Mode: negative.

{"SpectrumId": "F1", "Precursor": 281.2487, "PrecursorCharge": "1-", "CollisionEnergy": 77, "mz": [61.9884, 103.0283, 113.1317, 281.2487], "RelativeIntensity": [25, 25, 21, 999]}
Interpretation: Ion formula C18H33O2-; adduct and structure open. It comes off at 381 s.

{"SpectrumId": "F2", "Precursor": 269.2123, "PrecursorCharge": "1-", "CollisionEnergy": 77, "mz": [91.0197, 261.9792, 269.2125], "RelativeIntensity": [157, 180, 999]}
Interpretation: Best ion formula, uncertain: C16H29O3-. A better scan would help confirm this. It comes off at 381 s.

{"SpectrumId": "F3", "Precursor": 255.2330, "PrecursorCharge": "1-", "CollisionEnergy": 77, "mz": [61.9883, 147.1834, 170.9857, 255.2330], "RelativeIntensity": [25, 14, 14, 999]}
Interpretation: Ion formula C16H31O2-; adduct and structure open. Possibly formed in the source. It comes off at 381 s.

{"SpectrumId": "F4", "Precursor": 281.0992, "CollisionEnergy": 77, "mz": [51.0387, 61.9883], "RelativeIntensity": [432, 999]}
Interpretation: Best ion formula, uncertain: C9H17N2O8-. A better scan would help confirm this. Confidence 0.78. The spectrum may be mixed. It comes off at 382 s.

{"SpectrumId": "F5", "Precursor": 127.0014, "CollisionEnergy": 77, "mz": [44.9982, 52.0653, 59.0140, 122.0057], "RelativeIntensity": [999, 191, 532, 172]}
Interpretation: Probably not a sample metabolite as such: salt cluster ion, C3H4O4Na-. Confidence 0.97. It comes off at 383 s.

{"SpectrumId": "F6", "Precursor": 265.0750, "PrecursorCharge": "1-", "CollisionEnergy": 77, "mz": [59.0139, 59.0832, 78.9911, 87.9306], "RelativeIntensity": [999, 127, 104, 121], "label": ["C2H3O2-", "", "", ""]}
Interpretation: C10H17O6S-; most likely C10H18O6S as [M-H]-. No structure assigned. Confidence 0.77. It comes off at 383 s.

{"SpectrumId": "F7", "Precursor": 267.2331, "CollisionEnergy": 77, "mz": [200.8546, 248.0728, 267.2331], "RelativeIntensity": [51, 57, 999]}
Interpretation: Best ion formula, uncertain: C17H31O2-. A better scan would help confirm this. It comes off at 383 s.

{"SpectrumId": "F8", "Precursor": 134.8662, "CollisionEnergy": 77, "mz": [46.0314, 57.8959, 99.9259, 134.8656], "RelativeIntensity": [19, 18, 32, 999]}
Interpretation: Reads as inorganic or metal-containing ion. A better scan would help confirm this. Confidence 0.78. The spectrum may be mixed. It comes off at 384 s.

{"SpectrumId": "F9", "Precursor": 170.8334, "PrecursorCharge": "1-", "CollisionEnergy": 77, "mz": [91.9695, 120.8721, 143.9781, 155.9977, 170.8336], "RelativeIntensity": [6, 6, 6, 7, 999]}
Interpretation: Reads as inorganic or metal-containing ion. Confidence 0.65. It comes off at 384 s.

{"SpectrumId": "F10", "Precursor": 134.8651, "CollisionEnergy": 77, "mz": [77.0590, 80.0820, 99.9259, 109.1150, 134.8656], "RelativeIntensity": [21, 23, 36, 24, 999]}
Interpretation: Reads as inorganic or metal-containing ion. A better scan would help confirm this. Confidence 0.78. The spectrum may be mixed. It comes off at 386 s.

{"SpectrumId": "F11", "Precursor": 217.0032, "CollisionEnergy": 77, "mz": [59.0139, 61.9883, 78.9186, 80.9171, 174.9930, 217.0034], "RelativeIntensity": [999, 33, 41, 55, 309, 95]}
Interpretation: Precursor loses C2H2O to 174.9930. Ranked ion formulas (unconfirmed): C4H11O6P2- (72% of fragment height); C5H5N4O4S- (80% of fragment height). If right, neutral C4H12O6P2, [M-H]-. Under C4H11O6P2-: assigned ions: 174.9930 C2H9O5P2-, 59.0139 C2H3O2-. It comes off at 387 s.

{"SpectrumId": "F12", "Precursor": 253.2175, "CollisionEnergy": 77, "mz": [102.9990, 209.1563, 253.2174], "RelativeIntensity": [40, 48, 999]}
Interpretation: Ion formula C16H29O2-; adduct and structure open. A better scan would help confirm this. It comes off at 387 s.

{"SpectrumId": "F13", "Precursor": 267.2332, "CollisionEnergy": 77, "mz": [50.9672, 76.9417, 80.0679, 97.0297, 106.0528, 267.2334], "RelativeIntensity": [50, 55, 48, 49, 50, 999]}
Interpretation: Best ion formula, uncertain: C17H31O2-. It comes off at 387 s.

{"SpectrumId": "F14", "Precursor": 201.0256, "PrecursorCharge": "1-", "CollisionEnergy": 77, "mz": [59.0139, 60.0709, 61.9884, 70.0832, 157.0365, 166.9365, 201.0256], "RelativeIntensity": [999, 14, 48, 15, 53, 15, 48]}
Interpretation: Ranked ion formulas (unconfirmed): C5H13O4S2- (55% of fragment height). It comes off at 388 s.

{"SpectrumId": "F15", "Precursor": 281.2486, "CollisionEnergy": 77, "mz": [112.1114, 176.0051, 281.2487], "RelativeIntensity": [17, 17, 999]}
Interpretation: Ion formula C18H33O2-; adduct and structure open. A better scan would help confirm this. It comes off at 388 s.

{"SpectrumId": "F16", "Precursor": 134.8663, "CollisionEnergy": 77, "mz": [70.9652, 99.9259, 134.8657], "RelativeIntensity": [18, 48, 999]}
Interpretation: Reads as inorganic or metal-containing ion. Confidence 0.80. The spectrum may be mixed. It comes off at 389 s.

{"SpectrumId": "F17", "Precursor": 119.0171, "CollisionEnergy": 77, "mz": [59.9674, 60.9753, 76.9702, 119.0171], "RelativeIntensity": [86, 128, 534, 999], "label": ["", "CHOS-", "CHO2S-", "C4H7O2S- (precursor)"]}
Interpretation: Best ion formula, uncertain: C4H7O2S-. Class: Sulfonyls. Confidence 0.51. It comes off at 389 s.

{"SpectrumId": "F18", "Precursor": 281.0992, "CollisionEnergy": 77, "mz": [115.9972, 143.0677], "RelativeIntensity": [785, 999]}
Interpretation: Best ion formula, uncertain: C9H17N2O8-. A better scan would help confirm this. The spectrum may be mixed. It comes off at 390 s.

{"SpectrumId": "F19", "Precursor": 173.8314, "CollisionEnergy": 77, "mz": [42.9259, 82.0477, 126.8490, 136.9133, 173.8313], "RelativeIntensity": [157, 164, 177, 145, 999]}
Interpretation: Reads as inorganic or metal-containing ion. Confidence 0.65. It comes off at 390 s.

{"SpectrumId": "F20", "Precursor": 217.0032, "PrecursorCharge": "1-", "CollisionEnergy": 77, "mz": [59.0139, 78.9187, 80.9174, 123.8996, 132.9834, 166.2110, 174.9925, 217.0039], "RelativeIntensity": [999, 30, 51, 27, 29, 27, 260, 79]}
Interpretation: Precursor loses C2H2O to 174.9925. Ranked ion formulas (unconfirmed): C4H11O6P2- (63% of fragment height); C5H5N4O4S- (70% of fragment height). If right, neutral C4H12O6P2, [M-H]-. Under C4H11O6P2-: main product ions: 174.9925 C2H9O5P2-, 59.0139 C2H3O2-. It comes off at 391 s.

{"SpectrumId": "F21", "Precursor": 218.1036, "CollisionEnergy": 77, "mz": [50.0231, 59.0140, 73.1046, 88.0407, 146.0826, 148.0676, 171.0264], "RelativeIntensity": [397, 884, 457, 999, 572, 439, 465], "label": ["", "C2H3O2- acetate or sugar cross-ring ion", "", "C3H6NO2-", "C6H12NO3- from *NC(=O)C(O)C(C)(C)CO", "", ""]}
Interpretation: Likely pantothenic acid, CC(C)(CO)C(O)C(=O)NCCC(=O)O (C9H17NO5, [M-H]-). Confidence 0.83. The spectrum may be mixed. It comes off at 391 s.
Ranked candidates for C9H17NO5 [M-H]-: pantothenic acid, CC(C)(CO)C(O)C(=O)NCCC(=O)O (83%); none of these (17%)

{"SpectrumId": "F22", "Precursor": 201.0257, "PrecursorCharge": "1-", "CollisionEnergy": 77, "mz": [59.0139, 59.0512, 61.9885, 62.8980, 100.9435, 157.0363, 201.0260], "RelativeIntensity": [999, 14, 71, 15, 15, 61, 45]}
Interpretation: Ranked ion formulas (unconfirmed): C5H5N4O5- (81% of fragment height). It comes off at 391 s.

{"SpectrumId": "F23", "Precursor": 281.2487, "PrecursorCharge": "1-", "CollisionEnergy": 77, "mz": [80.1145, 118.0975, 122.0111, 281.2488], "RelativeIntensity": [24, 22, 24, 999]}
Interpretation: Ion formula C18H33O2-; adduct and structure open. It comes off at 392 s.

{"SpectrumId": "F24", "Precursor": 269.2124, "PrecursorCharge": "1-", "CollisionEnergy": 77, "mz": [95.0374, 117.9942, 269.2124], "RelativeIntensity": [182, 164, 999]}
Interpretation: Best ion formula, uncertain: C16H29O3-. A better scan would help confirm this. It comes off at 393 s.

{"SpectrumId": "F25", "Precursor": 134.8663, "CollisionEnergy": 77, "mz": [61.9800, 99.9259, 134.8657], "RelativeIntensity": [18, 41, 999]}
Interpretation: Reads as inorganic or metal-containing ion. A better scan would help confirm this. Confidence 0.78. The spectrum may be mixed. It comes off at 393 s.

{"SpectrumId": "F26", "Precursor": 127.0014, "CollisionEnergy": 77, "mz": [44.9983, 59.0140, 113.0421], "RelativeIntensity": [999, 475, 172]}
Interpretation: Probably not a sample metabolite as such: salt cluster ion, C3H4O4Na-. A better scan would help confirm this. Confidence 0.95. It comes off at 394 s.

{"SpectrumId": "F27", "Precursor": 217.0032, "PrecursorCharge": "1-", "CollisionEnergy": 77, "mz": [59.0139, 80.9166, 92.9285, 100.1003, 100.9349, 174.9923, 183.8920, 217.0039], "RelativeIntensity": [999, 36, 29, 29, 29, 270, 28, 66], "label": ["C2H3O2-", "", "", "", "", "C2H7O7S-", "", "C4H9O8S- (precursor)"]}
Interpretation: Best ion formula, uncertain: C4H9O8S-. This ion alone may not settle the call. Confidence 0.59. It comes off at 394 s.

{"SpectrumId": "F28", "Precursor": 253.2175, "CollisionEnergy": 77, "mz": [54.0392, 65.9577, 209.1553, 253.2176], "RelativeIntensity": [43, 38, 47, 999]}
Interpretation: Ion formula C16H29O2-; adduct and structure open. Possibly formed in the source. It comes off at 394 s.

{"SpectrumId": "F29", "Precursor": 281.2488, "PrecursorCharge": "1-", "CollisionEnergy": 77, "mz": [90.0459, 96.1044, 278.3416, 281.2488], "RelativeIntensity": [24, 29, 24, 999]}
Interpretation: Ion formula C18H33O2-; adduct and structure open. It comes off at 395 s.

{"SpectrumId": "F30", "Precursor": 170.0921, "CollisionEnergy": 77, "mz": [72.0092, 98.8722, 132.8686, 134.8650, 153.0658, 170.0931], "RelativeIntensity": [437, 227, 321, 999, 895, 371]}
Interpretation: Precursor loses NH3 to 153.0658. It comes off at 396 s.

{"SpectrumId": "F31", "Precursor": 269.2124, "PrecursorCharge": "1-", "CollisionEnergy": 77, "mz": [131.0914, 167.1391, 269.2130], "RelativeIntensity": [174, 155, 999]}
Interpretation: Best ion formula, uncertain: C16H29O3-. A better scan would help confirm this. It comes off at 396 s.

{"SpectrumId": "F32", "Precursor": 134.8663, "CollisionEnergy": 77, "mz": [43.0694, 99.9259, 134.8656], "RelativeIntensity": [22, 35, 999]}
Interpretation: Reads as inorganic or metal-containing ion. A better scan would help confirm this. Confidence 0.78. It comes off at 396 s.

{"SpectrumId": "F33", "Precursor": 119.0172, "PrecursorCharge": "1-", "CollisionEnergy": 77, "mz": [51.0091, 60.9754, 65.0152, 76.9702, 119.0170], "RelativeIntensity": [108, 193, 93, 684, 999], "label": ["", "CHOS-", "", "CHO2S-", "C4H7O2S- (precursor)"]}
Interpretation: Best ion formula, uncertain: C4H7O2S-. Confidence 0.68. It comes off at 396 s.

{"SpectrumId": "F34", "Precursor": 217.0032, "PrecursorCharge": "1-", "CollisionEnergy": 77, "mz": [59.0139, 78.9190, 80.9170, 169.9230, 174.9925, 217.0042], "RelativeIntensity": [999, 30, 41, 28, 318, 69], "label": ["C2H3O2-", "", "", "", "C2H7O7S-", "C4H9O8S- (precursor)"]}
Interpretation: Best ion formula, uncertain: C4H9O8S-. This ion alone may not settle the call. Confidence 0.66. It comes off at 398 s.

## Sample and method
Source: Escherichia coli
Instrument: Thermo Orbitrap Exploris 240
Dose: 4x MIC
Strain: clinical isolate
Material: bacterial cell pellet
Time: 2 h
Sample: sample source: E coli bacteria medium supernatant; treatment: 4MIC CZA - 0MIC TGC
Title: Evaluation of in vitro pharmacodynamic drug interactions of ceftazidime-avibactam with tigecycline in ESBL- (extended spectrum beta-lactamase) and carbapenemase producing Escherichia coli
